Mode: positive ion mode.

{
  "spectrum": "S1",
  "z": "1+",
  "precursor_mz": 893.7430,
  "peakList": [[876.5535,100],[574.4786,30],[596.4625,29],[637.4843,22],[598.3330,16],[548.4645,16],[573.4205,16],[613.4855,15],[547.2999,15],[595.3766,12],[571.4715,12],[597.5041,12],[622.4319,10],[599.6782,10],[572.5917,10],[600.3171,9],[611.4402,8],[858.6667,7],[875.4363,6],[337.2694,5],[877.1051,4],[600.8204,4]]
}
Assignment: Ion formula probably C57H98NO6+. The selected precursor is its M+1 isotope peak. RT = 20.0 min

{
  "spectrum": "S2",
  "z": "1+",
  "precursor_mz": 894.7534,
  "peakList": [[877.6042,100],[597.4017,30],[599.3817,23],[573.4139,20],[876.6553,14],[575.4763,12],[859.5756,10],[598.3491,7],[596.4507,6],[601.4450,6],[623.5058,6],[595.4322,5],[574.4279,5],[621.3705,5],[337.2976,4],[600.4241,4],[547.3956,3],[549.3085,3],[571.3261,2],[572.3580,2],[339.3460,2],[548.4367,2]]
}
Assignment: Ion formula probably C57H100NO6+. Much of the strong signal is not assigned to this ion. RT = 20.0 min

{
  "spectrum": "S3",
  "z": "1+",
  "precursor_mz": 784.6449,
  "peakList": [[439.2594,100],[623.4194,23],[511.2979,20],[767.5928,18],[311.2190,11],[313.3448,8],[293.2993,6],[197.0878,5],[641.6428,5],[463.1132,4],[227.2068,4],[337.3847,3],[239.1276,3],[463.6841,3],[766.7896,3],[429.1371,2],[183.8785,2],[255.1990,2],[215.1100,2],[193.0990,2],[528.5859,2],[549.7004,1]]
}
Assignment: Ion formula probably C47H87NNaO6+. This ion alone may not settle the call. Much of the strong signal is not assigned to this ion. RT = 19.5 min

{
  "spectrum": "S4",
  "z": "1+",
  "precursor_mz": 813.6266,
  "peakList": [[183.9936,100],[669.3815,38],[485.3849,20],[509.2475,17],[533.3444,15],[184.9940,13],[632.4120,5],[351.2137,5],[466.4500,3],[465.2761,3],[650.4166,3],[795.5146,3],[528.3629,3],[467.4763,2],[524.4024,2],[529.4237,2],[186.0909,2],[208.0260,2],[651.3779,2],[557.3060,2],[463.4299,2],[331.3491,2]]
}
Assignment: Ion formula probably C46H87NO8P+. The selected precursor is its M+1 isotope peak. RT = 17.5 min

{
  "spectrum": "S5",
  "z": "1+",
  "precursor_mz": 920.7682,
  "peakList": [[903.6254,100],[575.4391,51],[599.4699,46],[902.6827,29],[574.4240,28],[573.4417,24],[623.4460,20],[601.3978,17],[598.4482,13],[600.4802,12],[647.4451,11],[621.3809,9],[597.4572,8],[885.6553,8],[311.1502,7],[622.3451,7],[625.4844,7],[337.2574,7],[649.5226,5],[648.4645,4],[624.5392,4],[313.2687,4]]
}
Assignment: Ion formula probably C59H102NO6+. Much of the strong signal is not assigned to this ion. RT = 20.2 min

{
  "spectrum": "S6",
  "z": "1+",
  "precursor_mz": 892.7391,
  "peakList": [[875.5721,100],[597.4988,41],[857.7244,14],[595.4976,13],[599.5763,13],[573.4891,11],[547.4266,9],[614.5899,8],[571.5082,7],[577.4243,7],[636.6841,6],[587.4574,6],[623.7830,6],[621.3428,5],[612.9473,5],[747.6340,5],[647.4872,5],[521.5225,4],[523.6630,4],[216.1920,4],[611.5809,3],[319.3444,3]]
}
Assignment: Ion formula probably C57H98NO6+. Much of the strong signal is not assigned to this ion. RT = 19.6 min

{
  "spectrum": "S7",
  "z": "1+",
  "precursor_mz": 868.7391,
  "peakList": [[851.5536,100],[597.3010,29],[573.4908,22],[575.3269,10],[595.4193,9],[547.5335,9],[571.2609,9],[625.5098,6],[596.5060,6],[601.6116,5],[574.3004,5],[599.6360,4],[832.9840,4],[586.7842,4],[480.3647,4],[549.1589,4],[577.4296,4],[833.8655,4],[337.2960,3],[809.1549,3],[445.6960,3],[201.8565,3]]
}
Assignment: Ion formula probably C55H98NO6+. Much of the strong signal is not assigned to this ion. RT = 20.2 min

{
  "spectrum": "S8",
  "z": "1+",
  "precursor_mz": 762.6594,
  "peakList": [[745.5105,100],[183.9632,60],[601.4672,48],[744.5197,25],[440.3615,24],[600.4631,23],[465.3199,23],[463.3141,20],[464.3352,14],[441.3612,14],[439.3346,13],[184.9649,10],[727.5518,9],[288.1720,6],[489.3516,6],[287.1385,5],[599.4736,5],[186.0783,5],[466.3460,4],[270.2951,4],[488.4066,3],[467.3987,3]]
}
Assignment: Ion formula probably C47H88NO6+. Much of the strong signal is not assigned to this ion. RT = 17.9 min

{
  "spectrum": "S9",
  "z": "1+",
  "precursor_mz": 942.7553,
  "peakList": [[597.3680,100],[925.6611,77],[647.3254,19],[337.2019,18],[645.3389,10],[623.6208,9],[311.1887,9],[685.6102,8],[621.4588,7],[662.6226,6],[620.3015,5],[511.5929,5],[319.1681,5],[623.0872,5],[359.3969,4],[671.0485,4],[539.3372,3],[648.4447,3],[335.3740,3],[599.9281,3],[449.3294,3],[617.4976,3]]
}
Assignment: Ion formula probably C61H100NO6+. A better scan would help confirm this. Much of the strong signal is not assigned to this ion. RT = 19.8 min

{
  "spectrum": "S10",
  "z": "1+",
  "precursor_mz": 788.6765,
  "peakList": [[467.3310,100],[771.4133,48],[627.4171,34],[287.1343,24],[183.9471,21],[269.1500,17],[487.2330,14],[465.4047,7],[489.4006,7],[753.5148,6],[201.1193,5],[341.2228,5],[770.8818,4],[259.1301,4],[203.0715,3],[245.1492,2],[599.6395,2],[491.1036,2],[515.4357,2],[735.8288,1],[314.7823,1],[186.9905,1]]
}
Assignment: Ion formula probably C49H90NO6+. A better scan would help confirm this. Much of the strong signal is not assigned to this ion. RT = 19.7 min

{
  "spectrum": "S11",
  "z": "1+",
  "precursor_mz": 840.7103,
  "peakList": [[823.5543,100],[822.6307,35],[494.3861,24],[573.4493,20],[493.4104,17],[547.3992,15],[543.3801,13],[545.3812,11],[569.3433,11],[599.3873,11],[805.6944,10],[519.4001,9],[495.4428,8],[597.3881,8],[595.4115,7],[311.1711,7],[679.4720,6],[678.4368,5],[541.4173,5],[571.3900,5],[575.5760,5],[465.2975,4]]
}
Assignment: Ion formula probably C53H94NO6+. Much of the strong signal is not assigned to this ion. RT = 19.6 min

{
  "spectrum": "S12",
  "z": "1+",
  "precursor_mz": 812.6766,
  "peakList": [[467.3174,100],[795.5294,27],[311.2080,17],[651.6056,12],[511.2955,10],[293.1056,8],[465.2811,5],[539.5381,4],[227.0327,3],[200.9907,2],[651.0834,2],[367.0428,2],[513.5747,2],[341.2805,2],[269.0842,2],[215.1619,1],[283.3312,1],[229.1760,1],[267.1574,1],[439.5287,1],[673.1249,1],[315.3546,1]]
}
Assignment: Ion formula probably C51H90NO6+. A better scan would help confirm this. Much of the strong signal is not assigned to this ion. RT = 19.6 min

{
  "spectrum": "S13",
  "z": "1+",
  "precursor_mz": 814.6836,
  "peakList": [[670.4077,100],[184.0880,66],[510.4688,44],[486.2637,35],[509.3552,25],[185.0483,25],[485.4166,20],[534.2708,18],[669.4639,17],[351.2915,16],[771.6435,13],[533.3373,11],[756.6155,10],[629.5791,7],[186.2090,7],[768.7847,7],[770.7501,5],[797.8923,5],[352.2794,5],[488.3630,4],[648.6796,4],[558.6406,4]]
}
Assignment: Ion formula probably C51H90NO6+. The selected precursor is its M+2 isotope peak. RT = 18.0 min

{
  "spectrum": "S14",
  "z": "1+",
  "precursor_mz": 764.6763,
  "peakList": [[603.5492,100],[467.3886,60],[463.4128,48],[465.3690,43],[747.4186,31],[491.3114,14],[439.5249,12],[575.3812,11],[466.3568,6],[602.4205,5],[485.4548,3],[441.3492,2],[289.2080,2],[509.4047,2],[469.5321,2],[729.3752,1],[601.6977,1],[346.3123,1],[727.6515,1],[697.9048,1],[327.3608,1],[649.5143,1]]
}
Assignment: Ion formula probably C47H90NO6+. A better scan would help confirm this. RT = 20.0 min

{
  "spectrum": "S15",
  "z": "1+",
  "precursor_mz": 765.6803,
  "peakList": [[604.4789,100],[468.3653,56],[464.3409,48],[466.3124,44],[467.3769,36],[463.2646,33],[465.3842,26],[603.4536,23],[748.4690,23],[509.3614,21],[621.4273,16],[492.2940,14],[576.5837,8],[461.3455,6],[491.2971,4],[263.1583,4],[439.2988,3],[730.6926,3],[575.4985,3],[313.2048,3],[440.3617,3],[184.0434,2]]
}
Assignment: Ion formula probably C47H90NO6+. The selected precursor is its M+1 isotope peak. RT = 20.1 min

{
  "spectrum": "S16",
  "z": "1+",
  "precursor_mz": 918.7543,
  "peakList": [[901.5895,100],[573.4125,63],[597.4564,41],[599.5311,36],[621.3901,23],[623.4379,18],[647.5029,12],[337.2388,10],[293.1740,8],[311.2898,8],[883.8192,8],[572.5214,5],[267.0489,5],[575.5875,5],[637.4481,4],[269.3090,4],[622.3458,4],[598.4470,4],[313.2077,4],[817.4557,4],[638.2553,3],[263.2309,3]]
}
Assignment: Ion formula probably C59H100NO6+. RT = 19.9 min.
Peaks:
  293.1740: C17H25O4+
  337.2388: C20H33O4+
  573.4125: C35H57O6+
  597.4564: C38H61O5+
  637.4481: C40H61O6+
  647.5029: C43H67O4+

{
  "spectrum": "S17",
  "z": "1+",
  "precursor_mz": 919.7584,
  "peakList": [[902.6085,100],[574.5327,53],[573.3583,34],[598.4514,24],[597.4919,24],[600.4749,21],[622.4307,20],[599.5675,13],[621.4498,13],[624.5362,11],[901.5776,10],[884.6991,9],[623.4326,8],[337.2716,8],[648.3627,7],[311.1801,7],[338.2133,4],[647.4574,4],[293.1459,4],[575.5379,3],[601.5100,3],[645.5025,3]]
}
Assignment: Ion formula probably C59H100NO6+. The selected precursor is its M+1 isotope peak. RT = 20.1 min

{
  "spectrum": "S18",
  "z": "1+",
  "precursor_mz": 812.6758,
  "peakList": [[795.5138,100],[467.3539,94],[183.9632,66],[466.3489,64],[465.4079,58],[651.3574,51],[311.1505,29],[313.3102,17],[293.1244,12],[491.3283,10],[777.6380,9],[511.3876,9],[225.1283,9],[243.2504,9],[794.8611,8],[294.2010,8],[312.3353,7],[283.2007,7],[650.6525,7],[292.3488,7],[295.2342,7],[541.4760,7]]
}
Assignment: Ion formula probably C51H90NO6+. RT = 18.6 min.
Peaks:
  225.1283: C16H17O+
  311.1505: C16H23O6+
  313.3102: C20H41O2+
  465.4079: C33H53O+
  466.3489: C27H48NO5+
  467.3539: C31H47O3+
  777.6380: C51H85O5+ (loss of H2O + NH3)

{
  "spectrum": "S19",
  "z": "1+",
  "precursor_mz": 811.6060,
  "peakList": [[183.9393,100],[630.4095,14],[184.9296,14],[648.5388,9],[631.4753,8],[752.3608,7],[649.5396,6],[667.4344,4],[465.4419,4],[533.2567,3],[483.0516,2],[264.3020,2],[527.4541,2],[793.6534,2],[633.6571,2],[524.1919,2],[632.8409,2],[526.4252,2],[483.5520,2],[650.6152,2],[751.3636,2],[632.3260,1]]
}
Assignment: Ion formula probably C46H85NO8P+. The selected precursor is its M+1 isotope peak. RT = 17.1 min

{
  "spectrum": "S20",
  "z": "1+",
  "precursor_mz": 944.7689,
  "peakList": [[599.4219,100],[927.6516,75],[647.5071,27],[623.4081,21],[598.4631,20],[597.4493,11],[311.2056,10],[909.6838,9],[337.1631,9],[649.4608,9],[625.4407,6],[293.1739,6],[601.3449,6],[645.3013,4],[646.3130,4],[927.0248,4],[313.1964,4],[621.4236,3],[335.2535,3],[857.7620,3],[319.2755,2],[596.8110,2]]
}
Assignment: Ion formula probably C61H102NO6+. RT = 20.1 min.
Peaks:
  293.1739: C17H25O4+
  337.1631: C18H25O6+
  597.4493: C38H61O5+
  598.4631: C41H60NO2+
  625.4407: C39H61O6+
  647.5071: C43H67O4+

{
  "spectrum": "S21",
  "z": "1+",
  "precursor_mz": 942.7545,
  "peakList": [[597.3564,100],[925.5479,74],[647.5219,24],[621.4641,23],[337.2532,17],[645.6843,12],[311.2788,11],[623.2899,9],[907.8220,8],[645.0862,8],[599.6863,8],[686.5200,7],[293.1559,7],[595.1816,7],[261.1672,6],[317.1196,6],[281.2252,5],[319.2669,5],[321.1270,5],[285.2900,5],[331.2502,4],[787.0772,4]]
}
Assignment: Ion formula probably C61H100NO6+. Much of the strong signal is not assigned to this ion. RT = 19.8 min

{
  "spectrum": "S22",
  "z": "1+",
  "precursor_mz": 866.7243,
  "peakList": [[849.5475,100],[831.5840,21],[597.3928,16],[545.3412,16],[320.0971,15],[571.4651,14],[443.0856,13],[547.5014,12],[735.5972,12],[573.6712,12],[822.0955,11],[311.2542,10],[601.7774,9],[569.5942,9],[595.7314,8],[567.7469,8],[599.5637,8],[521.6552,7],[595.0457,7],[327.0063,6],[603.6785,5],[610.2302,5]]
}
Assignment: Ion formula probably C55H96NO6+. Much of the strong signal is not assigned to this ion. RT = 20.2 min

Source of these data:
Source: Mus musculus
Mass spectrometer: LTQ-FT Thermo Scientific
Treatment: fed normal chow diet
Genotype: wild type
Material: hepatocyte lipid droplets
Method: phospholipid positive mode LC-MS, FT-ICR
Data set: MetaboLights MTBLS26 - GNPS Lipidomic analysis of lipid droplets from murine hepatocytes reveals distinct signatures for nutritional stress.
